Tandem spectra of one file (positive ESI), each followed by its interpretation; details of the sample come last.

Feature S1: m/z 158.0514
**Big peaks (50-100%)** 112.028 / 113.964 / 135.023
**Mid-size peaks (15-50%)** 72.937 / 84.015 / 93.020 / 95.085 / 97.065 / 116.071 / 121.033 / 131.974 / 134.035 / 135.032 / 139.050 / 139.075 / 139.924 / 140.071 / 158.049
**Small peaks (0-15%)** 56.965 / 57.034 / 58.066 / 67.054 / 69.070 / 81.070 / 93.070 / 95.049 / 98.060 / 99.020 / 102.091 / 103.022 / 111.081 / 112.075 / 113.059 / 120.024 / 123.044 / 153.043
Fragments with one fitting formula: 112.075 C6H10NO+, 98.060 C5H8NO+, 97.065 C6H9O+, 95.049 C6H7O+, 81.070 C6H9+. No formula scored well. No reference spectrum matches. Retention 1.0 min.

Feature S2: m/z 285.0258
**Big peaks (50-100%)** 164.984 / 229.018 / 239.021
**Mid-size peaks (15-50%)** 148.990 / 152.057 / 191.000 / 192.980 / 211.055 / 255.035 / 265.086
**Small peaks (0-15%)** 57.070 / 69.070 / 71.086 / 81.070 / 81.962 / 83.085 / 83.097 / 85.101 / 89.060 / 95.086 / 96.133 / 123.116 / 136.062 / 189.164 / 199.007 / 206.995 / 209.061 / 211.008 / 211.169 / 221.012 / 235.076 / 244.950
Losses from the precursor: CH2O2 to 239.021. Fragments with one fitting formula: 136.062 C5H6N5+, 81.070 C6H9+, 71.086 C5H11+, 69.070 C5H9+, 57.070 C4H9+. No formula scored well. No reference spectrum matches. Retention 1.3 min.

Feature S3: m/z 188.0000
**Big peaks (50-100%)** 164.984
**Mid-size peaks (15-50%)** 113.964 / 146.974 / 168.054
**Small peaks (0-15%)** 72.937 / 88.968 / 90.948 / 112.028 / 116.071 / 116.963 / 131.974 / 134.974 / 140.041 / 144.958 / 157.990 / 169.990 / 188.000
Likely inorganic or metal-containing ion. Retention 1.3 min.

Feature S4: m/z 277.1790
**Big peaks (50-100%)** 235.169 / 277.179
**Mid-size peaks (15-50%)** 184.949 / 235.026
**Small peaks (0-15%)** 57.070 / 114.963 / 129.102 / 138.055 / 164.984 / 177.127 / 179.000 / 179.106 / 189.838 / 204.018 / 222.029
Losses from the precursor: C2H2O to 235.169. Ion formula probably C17H25O3+. A better scan would help confirm this. Retention 1.1 min.

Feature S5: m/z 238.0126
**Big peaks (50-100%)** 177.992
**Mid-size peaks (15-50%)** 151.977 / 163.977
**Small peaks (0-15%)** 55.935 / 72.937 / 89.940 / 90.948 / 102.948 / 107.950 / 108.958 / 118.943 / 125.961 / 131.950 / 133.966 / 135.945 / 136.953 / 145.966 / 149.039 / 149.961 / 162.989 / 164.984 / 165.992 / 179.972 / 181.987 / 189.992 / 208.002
Likely inorganic or metal-containing ion. Retention 1.0 min.

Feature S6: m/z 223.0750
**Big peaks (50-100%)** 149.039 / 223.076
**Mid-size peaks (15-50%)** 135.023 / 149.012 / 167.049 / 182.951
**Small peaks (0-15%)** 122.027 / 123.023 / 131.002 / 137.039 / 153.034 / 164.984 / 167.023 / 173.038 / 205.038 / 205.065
Ion formula probably C10H16NaO2S+. This ion alone may not settle the call. Retention 1.1 min.

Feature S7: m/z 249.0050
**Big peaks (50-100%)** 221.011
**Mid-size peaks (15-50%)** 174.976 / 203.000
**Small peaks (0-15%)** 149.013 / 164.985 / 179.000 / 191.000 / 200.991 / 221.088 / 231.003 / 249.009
Losses from the precursor: CO to 221.011, CH2O2 to 203.000. Formula candidates: C11H6ClN2O3+ (50% of fragment height); C8H9O7S+ (43% of fragment height). The first would be C11H5ClN2O3 as [M+H]+. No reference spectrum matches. Retention 1.3 min.

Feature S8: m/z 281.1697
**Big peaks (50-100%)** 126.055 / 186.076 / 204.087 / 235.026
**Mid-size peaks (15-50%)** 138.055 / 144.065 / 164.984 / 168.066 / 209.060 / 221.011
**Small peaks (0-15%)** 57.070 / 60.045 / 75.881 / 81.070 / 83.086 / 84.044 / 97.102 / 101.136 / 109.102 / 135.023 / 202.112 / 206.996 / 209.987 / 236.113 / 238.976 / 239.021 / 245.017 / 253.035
C11H25N2O6+; most likely C11H21NO6 as [M+NH4]+. No structure assigned. Retention 1.1 min.
Structure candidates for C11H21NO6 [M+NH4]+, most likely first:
CC(=O)NC1C(OC(C)C)OC(CO)C(O)C1O: 0.42
CCCOC1OC(CO)C(O)C(O)C1NC(C)=O: 0.24
something else: 0.34

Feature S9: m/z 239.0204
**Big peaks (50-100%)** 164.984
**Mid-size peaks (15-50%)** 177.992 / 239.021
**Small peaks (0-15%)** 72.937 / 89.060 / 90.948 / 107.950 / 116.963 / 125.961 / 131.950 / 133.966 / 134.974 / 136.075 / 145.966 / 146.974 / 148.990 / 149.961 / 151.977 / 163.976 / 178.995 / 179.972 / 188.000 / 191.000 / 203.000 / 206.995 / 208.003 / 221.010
Reads as iron adduct ion (FeC6H15O6+). Retention 1.0 min.

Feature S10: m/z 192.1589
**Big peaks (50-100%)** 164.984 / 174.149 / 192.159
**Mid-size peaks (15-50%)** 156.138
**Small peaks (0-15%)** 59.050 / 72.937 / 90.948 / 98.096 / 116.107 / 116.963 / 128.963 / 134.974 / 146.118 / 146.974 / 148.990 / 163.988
Losses from the precursor: H2O to 174.149, 2 H2O to 156.138. Fragment formulas: 174.149 C9H20NO2+, 156.138 C9H18NO+, 116.107 C6H14NO+, 98.096 C6H12N+. [M+H]+ of C9H21NO3; best candidate, uncertain: Triisopropanolamine, CC(O)CN(CC(C)O)CC(C)O. Retention 0.9 min.
Structure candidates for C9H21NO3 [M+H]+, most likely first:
Triisopropanolamine, CC(O)CN(CC(C)O)CC(C)O: 0.55
something else: 0.45

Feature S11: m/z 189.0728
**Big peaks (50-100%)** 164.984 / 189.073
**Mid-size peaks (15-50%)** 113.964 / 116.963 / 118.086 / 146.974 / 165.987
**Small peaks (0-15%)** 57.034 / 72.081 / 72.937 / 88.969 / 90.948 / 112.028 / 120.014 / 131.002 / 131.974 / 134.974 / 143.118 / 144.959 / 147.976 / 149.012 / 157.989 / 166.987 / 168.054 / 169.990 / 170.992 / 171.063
Composition C6H14NaO5+; not identified further. This ion alone may not settle the call. Some main peaks are unassigned, so the spectrum may be mixed. Retention 1.2 min.

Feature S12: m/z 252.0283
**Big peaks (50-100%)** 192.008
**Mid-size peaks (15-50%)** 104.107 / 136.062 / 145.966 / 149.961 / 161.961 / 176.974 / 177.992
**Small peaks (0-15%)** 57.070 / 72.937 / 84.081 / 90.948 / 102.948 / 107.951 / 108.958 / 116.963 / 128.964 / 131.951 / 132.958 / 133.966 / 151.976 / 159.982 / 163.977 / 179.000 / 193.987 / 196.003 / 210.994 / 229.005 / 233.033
Reads as iron adduct ion (FeC7H16O6+). Retention 1.0 min.

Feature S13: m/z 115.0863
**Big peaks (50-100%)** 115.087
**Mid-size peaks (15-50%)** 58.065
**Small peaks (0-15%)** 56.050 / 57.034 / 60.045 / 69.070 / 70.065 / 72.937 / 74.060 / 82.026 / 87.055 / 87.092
Losses from the precursor: CO to 87.092, C2H4 to 87.055. Peaks explained: 87.092 C4H11N2+, 58.065 C3H8N+. [M+H]+ of C5H10N2O; best candidate, uncertain: 1,3-Dimethyl-2-imidazolidinone, CN1CCN(C)C1=O. Retention 1.3 min.
Structure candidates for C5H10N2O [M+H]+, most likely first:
1,3-Dimethyl-2-imidazolidinone, CN1CCN(C)C1=O: 0.67
1-methylpiperazin-2-one, CN1CCNCC1=O: 0.07
something else: 0.26

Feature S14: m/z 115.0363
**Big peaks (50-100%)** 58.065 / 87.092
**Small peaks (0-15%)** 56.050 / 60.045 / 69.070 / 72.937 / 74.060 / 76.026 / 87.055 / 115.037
No formula scored well. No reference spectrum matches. Retention 1.2 min.

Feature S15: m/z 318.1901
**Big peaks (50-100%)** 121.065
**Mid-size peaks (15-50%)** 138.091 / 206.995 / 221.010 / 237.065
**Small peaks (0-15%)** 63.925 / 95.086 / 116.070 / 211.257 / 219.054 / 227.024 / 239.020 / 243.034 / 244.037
Fragments with one fitting formula: 138.091 C8H12NO+, 121.065 C8H9O+, 116.070 C5H10NO2+, 95.086 C7H11+. No formula scored well. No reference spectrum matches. Retention 1.0 min.

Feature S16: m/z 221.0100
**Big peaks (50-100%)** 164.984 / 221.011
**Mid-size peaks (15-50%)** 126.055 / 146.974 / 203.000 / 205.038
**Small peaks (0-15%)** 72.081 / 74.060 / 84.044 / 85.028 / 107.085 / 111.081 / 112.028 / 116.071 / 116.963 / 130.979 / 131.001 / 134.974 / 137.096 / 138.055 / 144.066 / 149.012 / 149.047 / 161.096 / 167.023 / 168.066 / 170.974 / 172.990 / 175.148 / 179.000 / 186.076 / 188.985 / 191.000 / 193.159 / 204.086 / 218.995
Reads as iron adduct ion (FeC6H13O5+). A better scan would help confirm this. Retention 0.9 min.

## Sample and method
Source: Felis chaus
Instrument: Q Exactive
This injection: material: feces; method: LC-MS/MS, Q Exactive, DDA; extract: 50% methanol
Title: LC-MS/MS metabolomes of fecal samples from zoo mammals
